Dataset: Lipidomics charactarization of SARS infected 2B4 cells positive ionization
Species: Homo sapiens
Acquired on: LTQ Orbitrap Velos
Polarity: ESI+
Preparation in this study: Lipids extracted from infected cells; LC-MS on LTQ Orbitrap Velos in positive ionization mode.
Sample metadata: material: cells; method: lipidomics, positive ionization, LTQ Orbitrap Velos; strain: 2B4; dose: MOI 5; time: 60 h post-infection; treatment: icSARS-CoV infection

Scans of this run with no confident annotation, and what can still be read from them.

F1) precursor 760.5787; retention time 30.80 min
184.0154:100[C7H7NO3P+] 184.9320:2 496.2702:2 506.4157:5[C31H56NO4+] 520.3417:2 522.3687:3 575.5128:6 605.6210:3 606.5812:46 619.5544:2 742.5831:27 743.5635:4 760.5895:7
Which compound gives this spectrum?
[M]+ of PC 34:1, C42H83NO8P. A better scan would help confirm this.

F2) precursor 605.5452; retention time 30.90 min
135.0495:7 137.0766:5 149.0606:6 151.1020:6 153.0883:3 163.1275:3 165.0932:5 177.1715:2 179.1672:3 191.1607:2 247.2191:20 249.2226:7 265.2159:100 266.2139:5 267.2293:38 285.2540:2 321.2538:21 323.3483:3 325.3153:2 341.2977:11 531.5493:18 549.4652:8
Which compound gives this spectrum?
Composition C39H73O4+; not identified further. A better scan would help confirm this.

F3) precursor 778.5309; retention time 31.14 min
183.9787:100 184.8038:3 421.4389:1 494.2973:2 523.3917:1 524.3981:2 579.4808:2 592.5888:1 593.5610:10[C42H73O+ (loss of C2H4NO7P)] 605.5645:1 637.5393:2 744.5928:7 759.5719:1 760.5719:21 761.5084:1
Annotation?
A weak lead: PC 36:6, C44H76NO8P, [M+H]+. A better scan would help confirm this.

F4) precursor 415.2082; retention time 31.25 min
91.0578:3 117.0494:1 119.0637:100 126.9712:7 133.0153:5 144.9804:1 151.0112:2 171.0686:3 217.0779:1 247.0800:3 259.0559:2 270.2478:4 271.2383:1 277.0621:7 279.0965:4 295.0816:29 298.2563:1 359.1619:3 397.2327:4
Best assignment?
Tentative composition C24H31O6+. A better scan would help confirm this. Some main peaks are unassigned, so the spectrum may be mixed.

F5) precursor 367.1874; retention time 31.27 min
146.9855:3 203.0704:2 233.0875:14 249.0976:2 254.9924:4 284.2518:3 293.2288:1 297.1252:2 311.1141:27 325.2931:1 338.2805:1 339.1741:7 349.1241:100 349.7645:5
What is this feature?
Composition C23H27O4+; not identified further. A better scan would help confirm this. Some main peaks are unassigned, so the spectrum may be mixed.

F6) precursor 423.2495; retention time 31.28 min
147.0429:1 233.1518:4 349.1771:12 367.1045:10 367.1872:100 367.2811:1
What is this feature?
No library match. Tentative formulas, best first: C27H35O4+, score 0.75. If C27H35O4+: fragment formulas: 367.1872 C23H27O4+, 349.1771 C23H25O3+. Losses from the precursor: C4H8 to 367.1872.

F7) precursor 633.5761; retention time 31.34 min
93.0693:6[C7H9+] 95.0849:71[C7H11+] 96.0882:3 97.1005:43[C7H13+] 107.0846:5[C8H11+] 109.1003:52[C8H13+] 111.1159:20[C8H15+] 113.0953:3[C7H13O+] 121.1002:16[C9H13+] 123.1159:31[C9H15+] 125.1315:5[C9H17+] 135.1157:15[C10H15+] 137.1314:13[C10H17+] 149.1313:8[C11H17+] 151.1469:6[C11H19+] 163.1473:3[C12H19+] 165.1624:3 177.1626:3[C13H21+] 267.2667:8[C18H35O+] 275.2710:8[C20H35+] 293.2818:21[C20H37O+] 633.5751:100[C41H77O4+ (precursor)]
Which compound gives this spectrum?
Tentative composition C41H77O4+.

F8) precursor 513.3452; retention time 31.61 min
270.2771:2 345.1584:3 401.2205:30[C24H34O3P+ (loss of C8H16)] 457.2829:100[C28H42O3P+ (loss of C4H8)] 513.3451:15[C32H50O3P+ (precursor)]
Annotation?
Tentative composition C32H50O3P+.
Candidates for C32H49O3P [M+H]+, with the chance of each: CC(C)COp1oc2c(C(C)(C)C)cc(C(C)(C)C)cc2c2cc(C(C)(C)C)cc(C(C)(C)C)c2o1 (12%); CCCCOp1oc2c(C(C)(C)C)cc(C(C)(C)C)cc2c2cc(C(C)(C)C)cc(C(C)(C)C)c2o1 (in silico) (8%); CC(C)COp1oc2c(CC(C)C)cc(CC(C)C)cc2c2cc(CC(C)C)cc(CC(C)C)c2o1 (4%); something else (76%)

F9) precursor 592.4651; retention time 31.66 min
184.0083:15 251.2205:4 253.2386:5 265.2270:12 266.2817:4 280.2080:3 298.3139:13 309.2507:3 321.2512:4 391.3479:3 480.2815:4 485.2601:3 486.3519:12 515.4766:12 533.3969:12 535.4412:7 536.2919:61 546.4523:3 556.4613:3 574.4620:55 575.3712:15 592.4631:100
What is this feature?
Composition C32H67NO6P+; not identified further. A better scan would help confirm this.

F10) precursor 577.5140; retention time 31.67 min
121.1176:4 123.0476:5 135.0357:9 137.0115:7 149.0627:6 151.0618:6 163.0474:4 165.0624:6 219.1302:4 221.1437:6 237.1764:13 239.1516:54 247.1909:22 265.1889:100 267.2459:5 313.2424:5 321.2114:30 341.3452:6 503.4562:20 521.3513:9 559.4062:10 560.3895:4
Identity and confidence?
Composition C37H69O4+; not identified further. A better scan would help confirm this.

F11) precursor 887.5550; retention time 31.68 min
183.9714:1 264.8961:1 269.1450:2 282.9618:38 341.2847:5 343.2222:4[C15H36O6P+] 603.2816:2 605.5414:18 626.6990:1 627.5580:100 628.2749:3 645.5409:3 852.7697:1 869.6639:6
Annotation?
A weak lead: PI 38:4, C47H83O13P, [M+H]+. A better scan would help confirm this.

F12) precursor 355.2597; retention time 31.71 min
91.0568:13 95.0844:8[C7H11+] 97.1004:7[C7H13+] 109.1004:10[C8H13+] 111.1161:8[C8H15+] 123.1156:7[C9H15+] 147.1155:24[C11H15+] 175.1105:8[C12H15O+ (loss of C12H20O)] 187.0738:46[C12H11O2+ (loss of C12H24)] 187.1102:64[C13H15O+ (loss of C11H20O)] 215.1415:13[C15H19O+ (loss of C9H16O)] 229.1198:12[C15H17O2+ (loss of C9H18)] 243.1359:33[C16H19O2+ (loss of C8H16)] 243.1721:8[C17H23O+ (loss of C7H12O)] 268.9757:7 271.2040:15[C19H27O+ (loss of C5H8O)] 281.1880:9[C20H25O+ (loss of C4H10O)] 285.0073:100 299.1619:22 299.1979:77[C20H27O2+ (loss of C4H8)] 308.2907:7 337.2853:18
Which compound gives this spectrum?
Tentative composition C24H35O2+. A better scan would help confirm this.

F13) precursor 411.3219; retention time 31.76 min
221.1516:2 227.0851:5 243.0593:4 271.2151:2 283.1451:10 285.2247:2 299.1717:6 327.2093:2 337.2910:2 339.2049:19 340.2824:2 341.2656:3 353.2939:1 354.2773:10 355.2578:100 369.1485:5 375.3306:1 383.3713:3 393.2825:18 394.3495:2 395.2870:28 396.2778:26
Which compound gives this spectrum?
Tentative composition C28H43O2+. A better scan would help confirm this. Some main peaks are unassigned, so the spectrum may be mixed.

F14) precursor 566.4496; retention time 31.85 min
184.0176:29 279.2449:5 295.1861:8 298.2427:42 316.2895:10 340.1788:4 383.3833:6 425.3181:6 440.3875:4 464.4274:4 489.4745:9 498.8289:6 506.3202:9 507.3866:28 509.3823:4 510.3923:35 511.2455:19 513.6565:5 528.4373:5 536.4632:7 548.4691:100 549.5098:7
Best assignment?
Composition C30H65NO6P+; not identified further. A better scan would help confirm this.

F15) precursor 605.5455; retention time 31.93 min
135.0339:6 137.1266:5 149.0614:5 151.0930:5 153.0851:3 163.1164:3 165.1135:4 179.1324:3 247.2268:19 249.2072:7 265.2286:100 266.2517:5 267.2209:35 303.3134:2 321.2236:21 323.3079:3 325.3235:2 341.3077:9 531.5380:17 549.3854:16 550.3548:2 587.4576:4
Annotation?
Composition C39H73O4+; not identified further. A better scan would help confirm this.

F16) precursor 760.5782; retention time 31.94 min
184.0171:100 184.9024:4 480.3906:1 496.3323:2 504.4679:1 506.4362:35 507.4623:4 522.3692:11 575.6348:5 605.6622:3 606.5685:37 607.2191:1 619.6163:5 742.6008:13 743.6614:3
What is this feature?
Tentative composition C42H83NO8P+. A better scan would help confirm this.

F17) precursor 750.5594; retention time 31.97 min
183.9976:21 364.2340:2 387.2391:1 390.2401:1 478.3315:11 496.3358:100[C24H51NO7P+] 497.2299:2 565.6218:2 609.5880:2 691.4703:2 732.4966:9 733.3992:4
What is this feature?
A weak lead: PC 32:0;O, C40H80NO9P, [M+H]+. A better scan would help confirm this.

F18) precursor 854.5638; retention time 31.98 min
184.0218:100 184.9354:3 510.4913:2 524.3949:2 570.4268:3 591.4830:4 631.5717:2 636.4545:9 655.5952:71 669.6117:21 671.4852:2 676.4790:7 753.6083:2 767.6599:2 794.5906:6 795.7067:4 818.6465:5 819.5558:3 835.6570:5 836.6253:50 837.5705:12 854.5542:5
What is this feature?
Tentative composition C50H81NO8P+. A better scan would help confirm this.

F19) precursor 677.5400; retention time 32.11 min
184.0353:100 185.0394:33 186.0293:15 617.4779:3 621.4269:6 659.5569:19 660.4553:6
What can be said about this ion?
Tentative composition C43H74NaO4+. This ion alone may not settle the call. Some main peaks are unassigned, so the spectrum may be mixed.

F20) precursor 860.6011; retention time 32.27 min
264.2060:12[C17H28O2+•] 272.1987:2 282.9098:4 314.2141:1 506.4974:9 518.4888:100[C34H64NO2+] 519.2592:5 520.5096:16 522.3752:1 536.5125:88 537.5151:2 578.5618:1 599.4821:1 600.5204:2 675.5901:2 680.5330:3 698.5300:9[C43H72NO6+ (loss of C3H14O7)] 773.5401:1 842.6370:13
What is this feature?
Likely formula C46H85NO13 ([M+H]+, ion C46H86NO13+). A better scan would help confirm this.

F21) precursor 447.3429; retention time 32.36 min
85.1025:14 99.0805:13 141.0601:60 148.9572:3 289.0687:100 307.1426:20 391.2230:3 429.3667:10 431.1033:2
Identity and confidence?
Likely formula C28H46O4 ([M+H]+, ion C28H47O4+). Some main peaks are unassigned, so the spectrum may be mixed.

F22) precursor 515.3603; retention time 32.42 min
347.1746:12[C20H28O3P+ (loss of C12H24)] 403.2368:100[C24H36O3P+ (loss of C8H16)] 459.2990:40[C28H44O3P+ (loss of C4H8)] 515.3608:5[C32H52O3P+ (precursor)]
What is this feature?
[M+H]+ of C32H51O3P; a weak lead is Irgafos 38, CCOP(Oc1c(C)cc(C(C)(C)C)cc1C(C)(C)C)Oc1c(C)cc(C(C)(C)C)cc1C(C)(C)C or something close to it. Likely class: Benzene and substituted derivatives.
Candidates for C32H51O3P [M+H]+, with the chance of each: Irgafos 38, CCOP(Oc1c(C)cc(C(C)(C)C)cc1C(C)(C)C)Oc1c(C)cc(C(C)(C)C)cc1C(C)(C)C (21%); CCCCOP(Oc1ccc(C(C)(C)C)cc1C(C)(C)C)Oc1ccc(C(C)(C)C)cc1C(C)(C)C (in silico) (7%); tert-butyl bis(2,4-ditert-butylphenyl) phosphite, CC(C)(C)OP(Oc1ccc(C(C)(C)C)cc1C(C)(C)C)Oc1ccc(C(C)(C)C)cc1C(C)(C)C (7%); something else (65%)
